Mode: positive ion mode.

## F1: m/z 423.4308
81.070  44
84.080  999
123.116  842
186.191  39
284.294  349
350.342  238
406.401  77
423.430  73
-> Likely N-(2,2,6,6-tetramethylpiperidin-4-yl)octadecanamide, CCCCCCCCCCCCCCCCCC(=O)NC1CC(C)(C)NC(C)(C)C1 or a close isomer (C27H54N2O, [M+H]+). Estimated probability 0.72. Elutes at 15.0 min.
Peak formulas, by exact mass: 423.430 C27H55N2O+ precursor | 284.294 C18H38NO+ (C9H17N lost) | 123.116 C9H15+ | 84.080 C5H10N+ | 81.070 C6H9+
Chance of each structure for C27H54N2O [M+H]+: N-(2,2,6,6-tetramethylpiperidin-4-yl)octadecanamide, CCCCCCCCCCCCCCCCCC(=O)NC1CC(C)(C)NC(C)(C)C1 (0.72) | other (0.28)

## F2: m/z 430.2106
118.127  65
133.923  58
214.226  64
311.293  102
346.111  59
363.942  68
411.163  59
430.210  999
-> The ion is C21H33KN3O4+. This ion alone may not settle the call. Elutes at 15.3 min.

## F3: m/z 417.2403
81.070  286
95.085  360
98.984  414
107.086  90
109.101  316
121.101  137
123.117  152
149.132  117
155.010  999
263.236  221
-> Best ion formula, uncertain: C21H38O6P+. Estimated probability 0.64. Elutes at 15.3 min.
Peak formulas, by exact mass: 263.236 C18H31O+ (C3H7O5P lost) | 155.010 C3H8O5P+ | 149.132 C11H17+ | 123.117 C9H15+ | 121.101 C9H13+ | 109.101 C8H13+ | 107.086 C8H11+ | 98.984 H4O4P+ | 95.085 C7H11+ | 81.070 C6H9+
Chance of each structure for C21H37O6P [M+H]+: CPA(18:2(9Z,12Z)/0:0), CCCCCC=CCC=CCCCCCCCC(=O)OCC1COP(=O)(O)O1 (0.43) | other (0.57)

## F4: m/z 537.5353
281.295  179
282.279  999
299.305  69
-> Likely N-[2-(hexadecanoylamino)ethyl]hexadecanamide, CCCCCCCCCCCCCCCC(=O)NCCNC(=O)CCCCCCCCCCCCCCC or a close isomer (C34H68N2O2, [M+H]+). Estimated probability 0.73. Elutes at 15.4 min.
Peak formulas, by exact mass: 299.305 C18H39N2O+ | 282.279 C18H36NO+ | 281.295 C18H37N2+
Chance of each structure for C34H68N2O2 [M+H]+: N-[2-(hexadecanoylamino)ethyl]hexadecanamide, CCCCCCCCCCCCCCCC(=O)NCCNC(=O)CCCCCCCCCCCCCCC (0.73) | 2-hexyl-N-[2-(2-hexyldecanoylamino)ethyl]decanamide, CCCCCCCCC(CCCCCC)C(=O)NCCNC(=O)C(CCCCCC)CCCCCCCC (0.04) | other (0.23)

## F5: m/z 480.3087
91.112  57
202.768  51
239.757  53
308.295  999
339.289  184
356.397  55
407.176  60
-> C23H47NO7P+; most likely C23H46NO7P as [M+H]+. No structure assigned. Class: Glycerophospholipids. Estimated probability 0.73. Elutes at 15.7 min.
Peak formulas, by exact mass: 339.289 C21H39O3+ (C2H8NO4P lost) | 308.295 C20H38NO+ (C3H9O6P lost)
Chance of each structure for C23H46NO7P [M+H]+: GP-NAE 18:1, CCCCCCCCC=CCCCCCCCC(=O)NCCOP(=O)(O)OCC(O)CO (0.44) | other (0.56)

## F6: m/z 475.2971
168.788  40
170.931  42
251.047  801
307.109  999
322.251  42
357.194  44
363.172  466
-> C28H44O4P+; most likely C28H43O4P as [M+H]+. No structure assigned. Estimated probability 0.87. Elutes at 15.7 min.
Peak formulas, by exact mass: 363.172 C20H28O4P+ (C8H16 lost) | 307.109 C16H20O4P+ (C12H24 lost) | 251.047 C12H12O4P+
Chance of each structure for C28H43O4P [M+H]+: bis(2,4-ditert-butylphenyl) hydrogen phosphate, CC(C)(C)c1ccc(OP(=O)(O)Oc2ccc(C(C)(C)C)cc2C(C)(C)C)c(C(C)(C)C)c1 (0.30) | bis(2,6-ditert-butylphenyl) hydrogen phosphate, CC(C)(C)c1cccc(C(C)(C)C)c1OP(=O)(O)Oc1c(C(C)(C)C)cccc1C(C)(C)C (0.07) | CC(C)(C)CC(C)(C)c1ccc(OP(=O)(O)Oc2ccc(C(C)(C)CC(C)(C)C)cc2)cc1 (0.04) | bis(3,5-ditert-butylphenyl) hydrogen phosphate, CC(C)(C)c1cc(OP(=O)(O)Oc2cc(C(C)(C)C)cc(C(C)(C)C)c2)cc(C(C)(C)C)c1 (0.03) | other (0.56)

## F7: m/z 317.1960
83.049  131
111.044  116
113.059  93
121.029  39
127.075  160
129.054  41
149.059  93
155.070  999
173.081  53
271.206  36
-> Best ion formula, uncertain: C16H29O6+. Estimated probability 0.81. Elutes at 15.8 min.
Peak formulas, by exact mass: 173.081 C8H13O4+ (C8H16O2 lost) | 155.070 C8H11O3+ (C8H18O3 lost) | 149.059 C9H9O2+ (C7H20O4 lost) | 129.054 C6H9O3+ (C10H20O3 lost) | 127.075 C7H11O2+ (C9H18O4 lost) | 113.059 C6H9O2+ | 111.044 C6H7O2+ | 83.049 C5H7O+
Chance of each structure for C16H30O7 [M+H-H2O]+: 6-[2-[2-(2-butoxyethoxy)ethoxy]ethoxy]-6-oxohexanoic acid, CCCCOCCOCCOCCOC(=O)CCCCC(=O)O (0.18) | CCCCOCCOCCOC(=O)CCCCC(=O)OCCO (in silico) (0.06) | other (0.76)

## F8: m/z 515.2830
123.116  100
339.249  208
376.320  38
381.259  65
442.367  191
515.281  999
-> Best ion formula, uncertain: C24H44NaO10+. Estimated probability 0.58. Elutes at 15.9 min.
Peak formulas, by exact mass: 515.281 C24H44NaO10+ precursor | 381.259 C20H38NaO5+ (C4H6O5 lost) | 339.249 C18H36NaO4+ (C6H8O6 lost) | 123.116 C9H15+

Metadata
Organism: Sorghum bicolor
Mass spectrometer: Orbitrap Fusion
Material: root
Strain: accession PI56
Method: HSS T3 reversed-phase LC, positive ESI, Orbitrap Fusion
Study: Sorghum Root Metabolomics
